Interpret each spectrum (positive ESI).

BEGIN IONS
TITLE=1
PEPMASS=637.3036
637.3044 999 precursor
337.0243 945 C11H15O8P2+
393.0870 720 C15H23O8P2+
581.2433 333 C29H43O8P2+
525.1808 269 C25H35O8P2+
147.1176 255 C11H15+
239.0474 145 C11H12O4P+
469.1182 123 C21H27O8P2+
338.0271 104
582.2462 104
394.0906 102
526.1829 76
83.0488 61 C5H7O+
295.1099 53 C15H20O4P+
163.0163 48 C5H8O4P+
189.1650 39 C14H21+
260.9942 37
227.0477 32
175.0171 31
END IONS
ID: Tentative composition C33H51O8P2+. Confidence 0.58. Retention 15.8 min.
Possible structures for C33H50O8P2 [M+H]+ (probability): 47% CC(C)(C)c1ccc(OP2(=O)OCC3(CO2)COP(=O)(Oc2ccc(C(C)(C)C)cc2C(C)(C)C)OC3)c(C(C)(C)C)c1; 53% other

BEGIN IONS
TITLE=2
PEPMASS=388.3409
309.2798 999 C20H37O2+
310.2831 182
265.2535 147
371.3156 124 C22H43O4+
109.1022 74 C8H13+
121.1021 71 C9H13+
81.0691 70 C6H9+
97.1012 68 C7H13+
83.0848 63 C6H11+
95.0850 54 C7H11+
END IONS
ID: Tentatively 2-(2-hydroxyethoxy)ethyl (Z)-octadec-9-enoate, CCCCCCCCC=CCCCCCCCC(=O)OCCOCCO or a related isomer (C22H42O4, [M+NH4]+). Confidence 0.56. Retention 16.3 min.
Possible structures for C22H42O4 [M+NH4]+ (probability): 56% 2-(2-hydroxyethoxy)ethyl (Z)-octadec-9-enoate, CCCCCCCCC=CCCCCCCCC(=O)OCCOCCO; 44% other

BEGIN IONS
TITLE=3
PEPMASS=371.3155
309.2794 999 C20H37O2+
310.2827 235
265.2533 165 C18H33O+
95.0850 107 C7H11+
247.2432 102
121.1016 89 C9H13+
81.0696 84 C6H9+
135.1176 76 C10H15+
109.1010 61 C8H13+
83.0852 58 C6H11+
97.1017 49 C7H13+
107.0854 47 C8H11+
93.0703 42 C7H9+
69.0693 40 C5H9+
371.3158 40 precursor
266.2558 39
END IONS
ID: Tentatively 2-(2-hydroxyethoxy)ethyl (Z)-octadec-9-enoate, CCCCCCCCC=CCCCCCCCC(=O)OCCOCCO or a related isomer (C22H42O4, [M+H]+). Confidence 0.57. Retention 16.3 min.
Possible structures for C22H42O4 [M+H]+ (probability): 57% 2-(2-hydroxyethoxy)ethyl (Z)-octadec-9-enoate, CCCCCCCCC=CCCCCCCCC(=O)OCCOCCO; 43% other

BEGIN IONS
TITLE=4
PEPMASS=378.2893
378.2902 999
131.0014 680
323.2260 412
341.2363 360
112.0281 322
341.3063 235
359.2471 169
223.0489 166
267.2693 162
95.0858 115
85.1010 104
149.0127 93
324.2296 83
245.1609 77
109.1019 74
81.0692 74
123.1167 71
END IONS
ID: By mass alone: 123.1167 C9H15+, 109.1019 C8H13+, 95.0858 C7H11+, 85.1010 C6H13+. Retention 16.3 min.

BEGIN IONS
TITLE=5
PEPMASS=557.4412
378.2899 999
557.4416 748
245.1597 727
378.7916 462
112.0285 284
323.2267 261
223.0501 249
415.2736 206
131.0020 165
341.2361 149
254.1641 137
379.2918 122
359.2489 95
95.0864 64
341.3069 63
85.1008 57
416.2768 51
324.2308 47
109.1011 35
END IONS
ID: By mass alone: 95.0864 C7H11+, 85.1008 C6H13+. Retention 16.3 min.

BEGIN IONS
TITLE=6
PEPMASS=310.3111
310.3109 999 precursor
293.2845 226 C20H37O+
97.1009 209 C7H13+
83.0850 155 C6H11+
95.0861 129 C7H11+
111.0814 121 C7H11O+
135.1177 108 C10H15+
275.2734 102 C20H35+
93.0699 94 C7H9+
114.0914 94 C6H12NO+
111.1173 93 C8H15+
121.1016 81 C9H13+
69.0690 73
100.0758 72 C5H10NO+
97.0654 61 C6H9O+
107.0846 60
142.1220 58 C8H16NO+
81.0691 55 C6H9+
END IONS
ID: Ion C20H40NO+, likely [M+H]+ of C20H39NO; structure open. Confidence 0.82. Retention 16.4 min.

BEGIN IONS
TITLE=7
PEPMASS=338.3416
256.2645 999 C16H34NO+
338.3422 922 precursor
257.2679 174
88.0754 105 C4H10NO+
102.0914 80 C5H12NO+
83.0851 34
END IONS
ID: Likely N-cyclohexylhexadecanamide, CCCCCCCCCCCCCCCC(=O)NC1CCCCC1 or a close isomer (C22H43NO, [M+H]+). Confidence 0.75. Retention 17.5 min.
Possible structures for C22H43NO [M+H]+ (probability): 75% N-cyclohexylhexadecanamide, CCCCCCCCCCCCCCCC(=O)NC1CCCCC1; 25% other

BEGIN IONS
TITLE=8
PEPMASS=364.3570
364.3577 999 precursor
83.0851 164 C6H11+
97.1010 94 C7H13+
114.0915 47 C6H12NO+
100.0756 47 C5H10NO+
95.0853 42 C7H11+
81.0696 40 C6H9+
97.0644 39 C6H9O+
121.1016 35 C9H13+
135.1174 30 C10H15+
107.0859 30 C8H11+
69.0692 30 C5H9+
111.0805 28 C7H11O+
100.1123 27 C6H14N+
93.0702 26 C7H9+
86.0603 24 C4H8NO+
282.2807 22 C18H36NO+
111.1167 22 C8H15+
109.1008 21 C8H13+
85.1006 21 C6H13+
125.0963 21 C8H13O+
139.1123 19 C9H15O+
128.1072 19 C7H14NO+
149.1327 19 C11H17+
79.0541 16 C6H7+
71.0843 15
247.2429 11 C18H31+
142.1241 9
END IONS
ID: Ion C24H46NO+, likely [M+H]+ of C24H45NO; structure open. Confidence 0.73. Retention 17.7 min.

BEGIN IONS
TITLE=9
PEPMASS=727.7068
364.3586 999 C24H46NO+
365.3618 274
120.9663 78
164.0096 73
591.5354 38
282.2820 35
END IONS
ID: Tentative composition C48H91N2O2+. This ion alone may not settle the call. Confidence 0.70. Retention 17.8 min.

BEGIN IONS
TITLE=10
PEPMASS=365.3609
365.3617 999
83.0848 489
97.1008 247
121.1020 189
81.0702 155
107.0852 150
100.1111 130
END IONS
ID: Tentative composition C24H46NO+. The selected precursor is its M+1 isotope peak. Confidence 0.75. Retention 17.9 min.

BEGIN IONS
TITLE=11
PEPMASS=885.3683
119.0857 999 C9H11+
885.3666 848 precursor
91.0541 131 C7H7+
377.0558 110
689.2451 86
120.0896 84
649.2093 75
807.3221 68 C47H53O8P2+
767.2875 64
455.1039 54
690.2466 45
571.1655 45
495.1348 43
768.2932 35
729.2713 34
83.0490 31
END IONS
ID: [M+H]+ of C53H58O8P2; best candidate, uncertain: CC(C)(c1ccccc1)c1ccc(OP2(=O)OCC3(CO2)COP(=O)(Oc2ccc(C(C)(C)c4ccccc4)cc2C(C)(C)c2ccccc2)OC3)c(C(C)(C)c2ccccc2)c1. Confidence 0.55. Retention 18.0 min.
Possible structures for C53H58O8P2 [M+H]+ (probability): 55% CC(C)(c1ccccc1)c1ccc(OP2(=O)OCC3(CO2)COP(=O)(Oc2ccc(C(C)(C)c4ccccc4)cc2C(C)(C)c2ccccc2)OC3)c(C(C)(C)c2ccccc2)c1; 45% other

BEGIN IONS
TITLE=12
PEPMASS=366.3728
284.2959 999 C18H38NO+
366.3734 779 precursor
285.2992 190
88.0758 101 C4H10NO+
102.0915 75 C5H12NO+
83.0855 31
END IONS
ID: Likely N-cyclohexyloctadecanamide, CCCCCCCCCCCCCCCCCC(=O)NC1CCCCC1 or a close isomer (C24H47NO, [M+H]+). Confidence 0.78. Retention 18.8 min.
Possible structures for C24H47NO [M+H]+ (probability): 78% N-cyclohexyloctadecanamide, CCCCCCCCCCCCCCCCCC(=O)NC1CCCCC1; 22% other

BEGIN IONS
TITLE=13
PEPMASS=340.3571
340.3582 999 precursor
88.0753 118 C4H10NO+
102.0916 97 C5H12NO+
116.1074 26 C6H14NO+
74.0595 25 C3H8NO+
144.1382 17 C8H18NO+
END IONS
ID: Tentatively Docosanamide, CCCCCCCCCCCCCCCCCCCCCC(N)=O or a related isomer (C22H45NO, [M+H]+). Confidence 0.69. Retention 19.1 min.
Possible structures for C22H45NO [M+H]+ (probability): 69% Docosanamide, CCCCCCCCCCCCCCCCCCCCCC(N)=O; 3% amylamine-C17:0, CCCCCCCCCCCCCCCCC(=O)NCCCCC; 28% other

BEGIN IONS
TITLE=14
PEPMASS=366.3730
366.3740 999 precursor
349.3467 207 C24H45O+
83.0849 175 C6H11+
97.1013 158 C7H13+
100.0753 106 C5H10NO+
97.0648 98 C6H9O+
95.0857 88 C7H11+
81.0694 82 C6H9+
109.1017 81 C8H13+
135.1175 80 C10H15+
93.0698 68 C7H9+
114.0911 67 C6H12NO+
111.1168 64 C8H15+
69.0688 63
331.3376 56 C24H43+
121.1017 53 C9H13+
350.3497 49
85.1010 46 C6H13+
111.0803 46 C7H11O+
107.0857 44 C8H11+
79.0547 42 C6H7+
86.0596 41 C4H8NO+
149.1341 40
125.0961 38 C8H13O+
128.1078 34 C7H14NO+
156.1397 33
142.1248 31
212.2013 28 C13H26NO+
END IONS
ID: Ion C24H48NO+, likely [M+H]+ of C24H47NO; structure open. Likely class: Fatty Acyls. Confidence 0.94. Retention 19.2 min.

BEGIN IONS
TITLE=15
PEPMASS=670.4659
119.0857 999 C9H11+
385.2952 313 C22H41O5+
519.3688 299 C31H51O6+
135.0809 190 C9H11O+
653.4382 180
239.2377 153 C16H31O+
520.3730 104
129.0549 95 C6H9O3+
501.3582 90 C31H49O5+
654.4446 89
95.0856 85 C7H11+
120.0892 78
111.0440 77 C6H7O2+
386.3003 72
85.1007 57 C6H13+
107.0851 51 C8H11+
109.1008 50 C8H13+
83.0853 48 C6H11+
123.1179 34
133.0655 33
655.4455 32
END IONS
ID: Tentative composition C40H64NO7+. Confidence 0.70. Retention 19.2 min.
Possible structures for C40H60O7 [M+NH4]+ (probability): 11% CCCCCCCCCCCCCCCC(=O)OCC(O)C1OC(c2ccc(C)c(C)c2)OC2COC(c3ccc(C)c(C)c3)OC21 (in silico); 3% CCCCCCCCCCCCCCCC(=O)OC(CO)C1OC(c2ccc(C)c(C)c2)OC2COC(c3ccc(C)c(C)c3)OC21 (in silico); 86% other

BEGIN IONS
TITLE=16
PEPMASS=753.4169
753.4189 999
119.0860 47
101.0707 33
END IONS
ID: Reads as siloxane background ion. A better scan would help confirm this. Confidence 0.91. Retention 19.4 min.

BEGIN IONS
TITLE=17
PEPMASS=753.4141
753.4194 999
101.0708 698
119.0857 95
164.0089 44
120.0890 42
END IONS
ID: Reads as siloxane background ion. A better scan would help confirm this. Confidence 0.82. Retention 19.4 min.

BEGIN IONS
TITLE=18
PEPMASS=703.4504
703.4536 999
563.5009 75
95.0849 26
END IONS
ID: Tentative composition C42H64NaO7+. A better scan would help confirm this. Retention 20.0 min.

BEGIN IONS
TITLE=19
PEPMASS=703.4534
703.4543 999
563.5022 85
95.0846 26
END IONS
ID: Tentative composition C42H64NaO7+. A better scan would help confirm this. Retention 20.0 min.

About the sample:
Organism: Burkholderia
MS platform: impact
Medium: LB
Strain: Burkholderia thailandensis E264
Time: 24 h
Extract: solid-phase extraction
Study: Burkholderia trimethoprim LB
